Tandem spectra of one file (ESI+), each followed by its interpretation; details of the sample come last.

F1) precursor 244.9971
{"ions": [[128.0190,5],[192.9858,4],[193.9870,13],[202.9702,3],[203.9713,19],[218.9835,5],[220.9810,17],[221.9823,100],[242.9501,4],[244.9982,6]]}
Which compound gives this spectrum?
Likely inorganic or metal-containing ion. Elutes at 0.6 min.

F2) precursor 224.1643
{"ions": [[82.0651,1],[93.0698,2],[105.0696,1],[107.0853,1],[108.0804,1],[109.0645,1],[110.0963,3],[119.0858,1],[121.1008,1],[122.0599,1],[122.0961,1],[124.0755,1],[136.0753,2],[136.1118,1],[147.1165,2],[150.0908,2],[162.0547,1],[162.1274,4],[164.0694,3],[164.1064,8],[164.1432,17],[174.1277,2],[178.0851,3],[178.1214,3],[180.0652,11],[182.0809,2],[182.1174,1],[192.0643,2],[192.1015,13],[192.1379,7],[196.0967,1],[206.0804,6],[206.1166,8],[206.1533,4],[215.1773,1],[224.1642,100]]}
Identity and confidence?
Fragments with one fitting formula: 164.1432 C11H18N+, 164.1064 C10H14NO+, 162.1274 C11H16N+, 150.0908 C9H12NO+, 147.1165 C11H15+, 136.1118 C9H14N+, 136.0753 C8H10NO+, 124.0755 C7H10NO+, 122.0961 C8H12N+, 122.0599 C7H8NO+, 121.1008 C9H13+, 119.0858 C9H11+, 110.0963 C7H12N+, 109.0645 C7H9O+, 108.0804 C7H10N+, 107.0853 C8H11+, 105.0696 C8H9+, 93.0698 C7H9+, 82.0651 C5H8N+. Formula: undetermined. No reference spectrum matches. Elutes at 3.8 min.

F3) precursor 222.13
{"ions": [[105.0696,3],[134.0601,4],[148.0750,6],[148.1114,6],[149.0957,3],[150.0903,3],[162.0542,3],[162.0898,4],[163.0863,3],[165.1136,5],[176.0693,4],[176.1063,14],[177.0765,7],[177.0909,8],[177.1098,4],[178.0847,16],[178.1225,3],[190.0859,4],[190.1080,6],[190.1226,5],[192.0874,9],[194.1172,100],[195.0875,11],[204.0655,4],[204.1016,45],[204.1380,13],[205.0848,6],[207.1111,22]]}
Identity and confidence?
Fragments with one fitting formula: 148.1114 C10H14N+. Formula: undetermined. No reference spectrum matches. Elutes at 4.1 min.

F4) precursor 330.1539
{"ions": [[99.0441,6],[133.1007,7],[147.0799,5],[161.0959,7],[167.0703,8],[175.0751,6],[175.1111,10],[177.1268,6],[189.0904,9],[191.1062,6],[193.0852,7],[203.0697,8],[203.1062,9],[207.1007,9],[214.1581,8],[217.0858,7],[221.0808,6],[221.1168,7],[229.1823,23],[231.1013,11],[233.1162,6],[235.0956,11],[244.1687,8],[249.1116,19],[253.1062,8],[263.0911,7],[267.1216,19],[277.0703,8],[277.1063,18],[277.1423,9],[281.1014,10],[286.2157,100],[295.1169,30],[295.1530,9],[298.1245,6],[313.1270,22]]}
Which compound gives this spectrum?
Fragments with one fitting formula: 167.0703 C9H11O3+, 99.0441 C5H7O2+. Formula: undetermined. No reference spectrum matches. Elutes at 4.6 min.

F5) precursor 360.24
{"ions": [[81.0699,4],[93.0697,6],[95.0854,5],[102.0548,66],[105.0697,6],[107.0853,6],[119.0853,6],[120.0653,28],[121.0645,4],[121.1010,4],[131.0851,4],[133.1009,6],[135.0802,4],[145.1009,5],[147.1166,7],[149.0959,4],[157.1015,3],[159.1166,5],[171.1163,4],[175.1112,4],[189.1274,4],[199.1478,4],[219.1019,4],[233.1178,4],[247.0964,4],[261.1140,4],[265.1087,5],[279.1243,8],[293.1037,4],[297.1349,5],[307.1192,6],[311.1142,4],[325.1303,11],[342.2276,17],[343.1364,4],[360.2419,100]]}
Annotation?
Fragments with one fitting formula: 171.1163 C13H15+, 159.1166 C12H15+, 149.0959 C10H13O+, 147.1166 C11H15+, 135.0802 C9H11O+, 131.0851 C10H11+, 121.1010 C9H13+, 121.0645 C8H9O+, 120.0653 C4H10NO3+, 119.0853 C9H11+, 107.0853 C8H11+, 105.0697 C8H9+, 102.0548 C4H8NO2+, 95.0854 C7H11+, 93.0697 C7H9+, 81.0699 C6H9+. Formula: undetermined. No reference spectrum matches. Elutes at 5.0 min.

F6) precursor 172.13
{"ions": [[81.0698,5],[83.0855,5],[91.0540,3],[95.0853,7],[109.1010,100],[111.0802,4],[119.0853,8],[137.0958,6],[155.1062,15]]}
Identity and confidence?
Formula: undetermined. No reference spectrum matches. Elutes at 5.7 min.

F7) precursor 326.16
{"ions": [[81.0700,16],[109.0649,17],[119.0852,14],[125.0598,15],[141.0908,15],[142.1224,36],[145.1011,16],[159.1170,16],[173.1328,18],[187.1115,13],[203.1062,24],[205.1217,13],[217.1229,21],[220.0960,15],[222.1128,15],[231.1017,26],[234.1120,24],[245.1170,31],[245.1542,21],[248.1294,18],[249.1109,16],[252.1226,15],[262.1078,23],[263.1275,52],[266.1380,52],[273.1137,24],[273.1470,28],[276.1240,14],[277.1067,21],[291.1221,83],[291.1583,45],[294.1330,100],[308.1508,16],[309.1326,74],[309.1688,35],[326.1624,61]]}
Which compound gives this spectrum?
Fragments with one fitting formula: 159.1170 C12H15+, 142.1224 C8H16NO+, 141.0908 C8H13O2+, 125.0598 C7H9O2+, 119.0852 C9H11+, 109.0649 C7H9O+, 81.0700 C6H9+. Formula: undetermined. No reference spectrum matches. Elutes at 5.9 min.

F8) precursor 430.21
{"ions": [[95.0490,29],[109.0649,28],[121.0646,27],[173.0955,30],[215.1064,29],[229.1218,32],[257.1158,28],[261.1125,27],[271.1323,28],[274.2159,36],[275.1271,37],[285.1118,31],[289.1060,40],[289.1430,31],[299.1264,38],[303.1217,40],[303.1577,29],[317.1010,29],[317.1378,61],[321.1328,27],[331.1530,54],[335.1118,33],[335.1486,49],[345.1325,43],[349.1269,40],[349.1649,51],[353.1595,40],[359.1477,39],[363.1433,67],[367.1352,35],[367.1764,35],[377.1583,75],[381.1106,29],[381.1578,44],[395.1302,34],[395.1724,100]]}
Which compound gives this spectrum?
Fragments with one fitting formula: 121.0646 C8H9O+, 109.0649 C7H9O+, 95.0490 C6H7O+. Formula: undetermined. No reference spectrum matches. Elutes at 5.9 min.

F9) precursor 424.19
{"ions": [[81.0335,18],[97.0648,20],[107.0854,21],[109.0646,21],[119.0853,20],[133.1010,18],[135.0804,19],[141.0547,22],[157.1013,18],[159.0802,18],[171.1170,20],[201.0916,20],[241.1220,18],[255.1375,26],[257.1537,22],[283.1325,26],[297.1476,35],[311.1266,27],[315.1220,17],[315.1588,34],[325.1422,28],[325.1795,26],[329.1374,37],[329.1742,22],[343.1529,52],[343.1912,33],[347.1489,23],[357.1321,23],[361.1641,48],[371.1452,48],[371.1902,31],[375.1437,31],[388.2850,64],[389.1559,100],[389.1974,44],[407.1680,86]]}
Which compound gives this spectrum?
Fragments with one fitting formula: 171.1170 C13H15+, 157.1013 C12H13+, 141.0547 C7H9O3+, 135.0804 C9H11O+, 119.0853 C9H11+, 109.0646 C7H9O+, 107.0854 C8H11+, 97.0648 C6H9O+, 81.0335 C5H5O+. Formula: undetermined. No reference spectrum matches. Elutes at 6.3 min.

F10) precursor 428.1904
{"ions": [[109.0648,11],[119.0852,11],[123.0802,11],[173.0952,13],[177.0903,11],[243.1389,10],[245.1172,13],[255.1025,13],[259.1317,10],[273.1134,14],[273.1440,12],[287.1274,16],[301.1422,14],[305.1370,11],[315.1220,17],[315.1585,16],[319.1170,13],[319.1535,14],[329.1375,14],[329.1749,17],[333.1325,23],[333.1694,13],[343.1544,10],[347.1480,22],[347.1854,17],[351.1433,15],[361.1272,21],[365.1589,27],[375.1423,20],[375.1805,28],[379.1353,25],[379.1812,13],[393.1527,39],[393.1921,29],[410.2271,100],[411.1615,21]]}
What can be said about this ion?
Fragments with one fitting formula: 123.0802 C8H11O+, 119.0852 C9H11+, 109.0648 C7H9O+. Formula: undetermined. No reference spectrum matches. Elutes at 6.3 min.

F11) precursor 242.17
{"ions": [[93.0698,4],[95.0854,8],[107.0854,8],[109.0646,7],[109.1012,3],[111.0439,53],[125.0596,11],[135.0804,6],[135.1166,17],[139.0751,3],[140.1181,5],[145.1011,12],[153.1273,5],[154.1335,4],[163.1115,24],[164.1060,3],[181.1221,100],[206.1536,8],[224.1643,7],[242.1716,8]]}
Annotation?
Fragments with one fitting formula: 135.1166 C10H15+, 107.0854 C8H11+, 95.0854 C7H11+. Formula: undetermined. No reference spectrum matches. Elutes at 6.8 min.

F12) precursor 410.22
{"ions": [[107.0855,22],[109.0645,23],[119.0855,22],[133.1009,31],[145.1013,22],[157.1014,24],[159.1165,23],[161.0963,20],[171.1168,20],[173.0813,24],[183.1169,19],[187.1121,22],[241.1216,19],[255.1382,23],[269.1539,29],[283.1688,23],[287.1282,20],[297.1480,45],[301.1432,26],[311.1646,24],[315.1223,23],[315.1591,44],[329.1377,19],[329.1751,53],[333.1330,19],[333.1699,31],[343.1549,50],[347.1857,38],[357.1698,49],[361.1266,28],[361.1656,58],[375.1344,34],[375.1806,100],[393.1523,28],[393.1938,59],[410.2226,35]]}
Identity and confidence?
Fragments with one fitting formula: 171.1168 C13H15+, 159.1165 C12H15+, 157.1014 C12H13+, 119.0855 C9H11+, 109.0645 C7H9O+, 107.0855 C8H11+. Formula: undetermined. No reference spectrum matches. Elutes at 7.2 min.

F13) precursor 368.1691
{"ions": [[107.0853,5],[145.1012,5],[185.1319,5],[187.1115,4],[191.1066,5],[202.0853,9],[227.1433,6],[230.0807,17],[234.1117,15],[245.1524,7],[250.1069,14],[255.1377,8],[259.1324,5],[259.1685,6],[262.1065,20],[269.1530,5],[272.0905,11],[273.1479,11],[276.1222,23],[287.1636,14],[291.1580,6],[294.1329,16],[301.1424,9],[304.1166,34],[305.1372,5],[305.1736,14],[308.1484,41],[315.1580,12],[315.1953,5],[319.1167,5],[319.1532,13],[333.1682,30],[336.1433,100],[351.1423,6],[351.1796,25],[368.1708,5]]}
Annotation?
Formula: undetermined. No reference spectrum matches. Elutes at 7.5 min.

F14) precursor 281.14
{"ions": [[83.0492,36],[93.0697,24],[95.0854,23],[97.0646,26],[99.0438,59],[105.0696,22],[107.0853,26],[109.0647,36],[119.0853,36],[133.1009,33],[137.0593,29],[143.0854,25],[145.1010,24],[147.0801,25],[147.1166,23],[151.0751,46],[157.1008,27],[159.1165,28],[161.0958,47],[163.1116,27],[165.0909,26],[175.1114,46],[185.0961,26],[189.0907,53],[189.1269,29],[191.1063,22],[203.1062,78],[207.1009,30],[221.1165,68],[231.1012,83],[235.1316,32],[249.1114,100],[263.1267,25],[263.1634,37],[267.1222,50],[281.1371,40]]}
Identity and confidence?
Likely calcium adduct ion: CaC12H26O3Na+. Elutes at 7.9 min.

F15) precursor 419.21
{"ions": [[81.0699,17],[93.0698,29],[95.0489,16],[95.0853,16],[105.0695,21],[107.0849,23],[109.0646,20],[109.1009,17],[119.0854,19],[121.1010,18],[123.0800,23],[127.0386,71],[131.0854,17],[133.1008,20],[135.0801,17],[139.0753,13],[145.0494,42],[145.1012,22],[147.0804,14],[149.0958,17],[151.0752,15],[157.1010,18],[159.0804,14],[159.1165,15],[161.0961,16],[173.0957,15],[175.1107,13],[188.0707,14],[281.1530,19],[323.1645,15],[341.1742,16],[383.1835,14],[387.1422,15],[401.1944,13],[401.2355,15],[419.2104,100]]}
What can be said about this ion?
Fragments with one fitting formula: 159.1165 C12H15+, 157.1010 C12H13+, 151.0752 C9H11O2+, 149.0958 C10H13O+, 145.0494 C6H9O4+, 139.0753 C8H11O2+, 135.0801 C9H11O+, 131.0854 C10H11+, 127.0386 C6H7O3+, 123.0800 C8H11O+, 121.1010 C9H13+, 119.0854 C9H11+, 109.1009 C8H13+, 109.0646 C7H9O+, 107.0849 C8H11+, 105.0695 C8H9+, 95.0853 C7H11+, 95.0489 C6H7O+, 93.0698 C7H9+, 81.0699 C6H9+. Formula: undetermined. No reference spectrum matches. Elutes at 8.2 min.

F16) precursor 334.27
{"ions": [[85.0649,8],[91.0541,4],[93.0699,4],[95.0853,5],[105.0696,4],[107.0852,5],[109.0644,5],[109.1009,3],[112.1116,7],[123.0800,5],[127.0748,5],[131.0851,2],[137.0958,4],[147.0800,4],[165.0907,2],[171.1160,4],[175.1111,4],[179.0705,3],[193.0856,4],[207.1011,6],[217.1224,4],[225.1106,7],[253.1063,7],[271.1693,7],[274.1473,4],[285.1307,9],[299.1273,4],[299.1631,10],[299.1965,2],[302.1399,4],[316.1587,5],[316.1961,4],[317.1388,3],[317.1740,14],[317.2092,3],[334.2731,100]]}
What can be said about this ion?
Fragments with one fitting formula: 131.0851 C10H11+, 127.0748 C7H11O2+, 123.0800 C8H11O+, 112.1116 C7H14N+, 109.1009 C8H13+, 109.0644 C7H9O+, 107.0852 C8H11+, 105.0696 C8H9+, 95.0853 C7H11+, 93.0699 C7H9+, 91.0541 C7H7+, 85.0649 C5H9O+. Formula: undetermined. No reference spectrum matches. Elutes at 8.3 min.
